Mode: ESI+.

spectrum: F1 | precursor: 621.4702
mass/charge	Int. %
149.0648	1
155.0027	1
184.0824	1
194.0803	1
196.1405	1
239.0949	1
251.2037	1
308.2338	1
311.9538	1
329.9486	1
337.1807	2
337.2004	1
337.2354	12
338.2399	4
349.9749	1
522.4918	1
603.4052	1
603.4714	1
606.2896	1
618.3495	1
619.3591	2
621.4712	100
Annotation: Tentative composition C35H66NaO7+. tR 9.7 min.

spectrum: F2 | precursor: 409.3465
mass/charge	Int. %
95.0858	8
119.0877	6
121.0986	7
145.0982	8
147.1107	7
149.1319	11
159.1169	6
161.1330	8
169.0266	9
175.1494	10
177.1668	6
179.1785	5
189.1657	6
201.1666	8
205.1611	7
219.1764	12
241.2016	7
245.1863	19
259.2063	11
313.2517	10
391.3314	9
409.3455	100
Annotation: Tentative composition C29H45O+. tR 9.7 min.

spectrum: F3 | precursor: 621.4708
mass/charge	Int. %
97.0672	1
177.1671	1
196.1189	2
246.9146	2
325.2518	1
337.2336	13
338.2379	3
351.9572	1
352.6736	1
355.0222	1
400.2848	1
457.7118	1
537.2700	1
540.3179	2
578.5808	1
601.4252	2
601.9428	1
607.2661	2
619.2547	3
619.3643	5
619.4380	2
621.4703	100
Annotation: Composition C35H66NaO7+; not identified further. This ion alone may not settle the call. tR 9.7 min.

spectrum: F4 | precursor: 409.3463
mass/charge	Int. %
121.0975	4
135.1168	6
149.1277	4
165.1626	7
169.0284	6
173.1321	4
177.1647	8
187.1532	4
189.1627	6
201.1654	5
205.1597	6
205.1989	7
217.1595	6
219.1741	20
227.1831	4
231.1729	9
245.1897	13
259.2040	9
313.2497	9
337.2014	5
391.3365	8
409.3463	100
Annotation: Tentative composition C29H45O+. tR 9.7 min.

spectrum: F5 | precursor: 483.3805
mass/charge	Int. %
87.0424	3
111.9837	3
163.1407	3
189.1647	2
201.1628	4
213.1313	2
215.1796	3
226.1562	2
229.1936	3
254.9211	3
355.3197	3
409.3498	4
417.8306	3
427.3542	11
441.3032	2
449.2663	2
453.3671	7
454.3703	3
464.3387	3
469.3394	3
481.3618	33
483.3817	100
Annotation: Tentative composition C30H52NaO3+. This scan alone may not settle the call. tR 9.7 min.

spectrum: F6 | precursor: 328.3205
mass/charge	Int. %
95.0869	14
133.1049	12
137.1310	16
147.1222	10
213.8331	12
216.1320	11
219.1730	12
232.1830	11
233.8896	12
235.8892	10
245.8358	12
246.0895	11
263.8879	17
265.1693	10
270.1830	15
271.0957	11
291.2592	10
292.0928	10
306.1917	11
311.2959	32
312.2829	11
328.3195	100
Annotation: Composition C20H42NO2+; not identified further. Much of the strong signal is not assigned to this ion. tR 9.7 min.

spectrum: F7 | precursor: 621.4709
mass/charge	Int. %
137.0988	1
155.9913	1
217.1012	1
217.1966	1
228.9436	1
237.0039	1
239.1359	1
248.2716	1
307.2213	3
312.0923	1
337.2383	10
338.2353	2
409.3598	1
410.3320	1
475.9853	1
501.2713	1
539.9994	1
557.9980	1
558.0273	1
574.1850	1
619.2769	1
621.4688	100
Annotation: Tentative composition C35H66NaO7+. This ion alone may not settle the call. tR 9.7 min.

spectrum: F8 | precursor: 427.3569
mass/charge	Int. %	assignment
119.0857	15	C9H11+
133.1021	13	C10H13+
135.1168	11	C10H15+
145.1024	7
147.1162	8	C11H15+
161.1335	14
163.1485	13	C12H19+
173.1325	7	C13H17+
175.1481	14	C13H19+
177.1640	24	C13H21+
187.1488	10	C14H19+
189.1636	22	C14H21+
193.1583	15	C13H21O+
201.1640	28	C15H21+
203.1806	12
207.1736	10	C14H23O+
215.1795	27	C16H23+
233.1901	7	C16H25O+
391.3372	11	C29H43+ (loss of 2 H2O)
409.3473	53	C29H45O+ (loss of H2O)
410.3505	16
427.3578	100	precursor
Annotation: Ion C29H47O2+, likely [M+H]+ of C29H46O2; structure open. tR 9.7 min.

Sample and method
Source: Mus musculus
Mass spectrometer: Bruker impact HD (Q-TOF)
Preparation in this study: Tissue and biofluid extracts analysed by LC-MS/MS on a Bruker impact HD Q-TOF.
Time: embryonic day 17.5
Treatment: saline (vehicle control)
Data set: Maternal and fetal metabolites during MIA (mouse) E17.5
